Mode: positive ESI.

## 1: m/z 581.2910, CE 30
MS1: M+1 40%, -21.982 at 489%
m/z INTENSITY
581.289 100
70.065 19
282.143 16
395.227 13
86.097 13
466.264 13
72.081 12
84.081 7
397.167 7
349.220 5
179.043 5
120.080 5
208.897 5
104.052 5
Fragment formulas: 282.143 C11H21N3NaO4+, 70.065 C4H8N+. Ion formula probably C24H42N6NaO9+. Confidence 0.65. Elutes at 8.0 min.

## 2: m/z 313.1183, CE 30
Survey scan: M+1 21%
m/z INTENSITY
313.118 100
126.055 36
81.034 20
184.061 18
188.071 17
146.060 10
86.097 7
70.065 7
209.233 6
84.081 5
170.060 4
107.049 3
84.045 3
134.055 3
Likely formula C17H16N2O4 ([M+H]+, ion C17H17N2O4+). This scan alone may not settle the call. Confidence 0.93. Elutes at 8.0 min.
Possible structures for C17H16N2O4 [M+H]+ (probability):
Calipyridone C, Cc1cc(O)cc(=O)n1C(Cc1c[nH]c2ccccc12)C(=O)O: 0.45
2-(2,6-dihydroxyanilino)-3-(1H-indol-3-yl)propanoic acid, O=C(O)C(Cc1c[nH]c2ccccc12)Nc1c(O)cccc1O: 0.03
none of these: 0.52

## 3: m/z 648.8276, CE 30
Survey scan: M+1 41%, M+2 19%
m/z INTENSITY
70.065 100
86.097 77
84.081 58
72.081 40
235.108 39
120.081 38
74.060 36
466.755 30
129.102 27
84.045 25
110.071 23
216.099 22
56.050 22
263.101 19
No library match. Formula: undetermined. Small ions: 120.081 C8H10N+, 86.097 C5H12N+, 84.081 C5H10N+, 72.081 C4H10N+, 70.065 C4H8N+. Elutes at 8.0 min.

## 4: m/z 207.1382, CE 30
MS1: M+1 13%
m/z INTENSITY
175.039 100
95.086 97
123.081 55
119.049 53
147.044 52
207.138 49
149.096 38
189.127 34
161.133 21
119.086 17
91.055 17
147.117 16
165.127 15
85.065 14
Peaks explained: 123.081 C8H11O+, 95.086 C7H11+. Ion formula C13H19O2+; adduct and structure open. Confidence 0.92. Elutes at 8.0 min.

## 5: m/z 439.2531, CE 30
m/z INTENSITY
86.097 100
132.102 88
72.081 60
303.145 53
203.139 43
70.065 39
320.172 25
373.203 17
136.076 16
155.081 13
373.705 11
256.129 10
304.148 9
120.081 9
Likely formula C19H36N4O6 ([M+Na]+, ion C19H36N4NaO6+). This ion alone may not settle the call. Confidence 0.88. The spectrum may be mixed. Elutes at 8.0 min.

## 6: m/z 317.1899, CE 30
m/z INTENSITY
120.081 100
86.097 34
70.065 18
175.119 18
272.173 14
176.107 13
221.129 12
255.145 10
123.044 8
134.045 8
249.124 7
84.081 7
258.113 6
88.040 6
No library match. Formula: undetermined. Small ions: 88.040 C3H6NO2+, 86.097 C5H12N+, 84.081 C5H10N+, 70.065 C4H8N+. The spectrum may be mixed. Elutes at 7.9 min.

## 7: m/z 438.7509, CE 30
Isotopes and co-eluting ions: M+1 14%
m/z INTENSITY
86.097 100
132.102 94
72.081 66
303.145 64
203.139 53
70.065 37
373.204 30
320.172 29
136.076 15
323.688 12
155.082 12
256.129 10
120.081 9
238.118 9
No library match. Formula: undetermined. Small ions: 136.076 C8H10NO+, 132.102 C6H14NO2+, 86.097 C5H12N+, 72.081 C4H10N+, 70.065 C4H8N+. Elutes at 8.0 min.

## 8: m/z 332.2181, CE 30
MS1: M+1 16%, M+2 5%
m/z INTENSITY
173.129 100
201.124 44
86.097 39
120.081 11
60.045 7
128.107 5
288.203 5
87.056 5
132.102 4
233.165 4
Tentatively Ser-Ile-Leu, CCC(C)C(NC(=O)C(N)CO)C(=O)NC(CC(C)C)C(=O)O or a related isomer (C15H29N3O5, [M+H]+). Likely class: Carboxylic acids and derivatives. Confidence 0.51. Elutes at 8.0 min.
Possible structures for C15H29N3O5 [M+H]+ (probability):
Ser-Ile-Ile, CCC(C)C(NC(=O)C(NC(=O)C(N)CO)C(C)CC)C(=O)O: 0.16
Ser-Ile-Leu, CCC(C)C(NC(=O)C(N)CO)C(=O)NC(CC(C)C)C(=O)O: 0.10
Ser-Leu-Leu, CC(C)CC(NC(=O)C(CC(C)C)NC(=O)C(N)CO)C(=O)O: 0.04
Ser-Leu-Ile, CCC(C)C(NC(=O)C(CC(C)C)NC(=O)C(N)CO)C(=O)O: 0.04
none of these: 0.66

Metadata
Acquired on: Thermo Q Exactive Orbitrap
Run type: pooled QC
Sample: chromatography: Reversed phase; Thermo Hypersil GOLD aQ (100 x 2.1mm,1.9um); material: Feces
Project: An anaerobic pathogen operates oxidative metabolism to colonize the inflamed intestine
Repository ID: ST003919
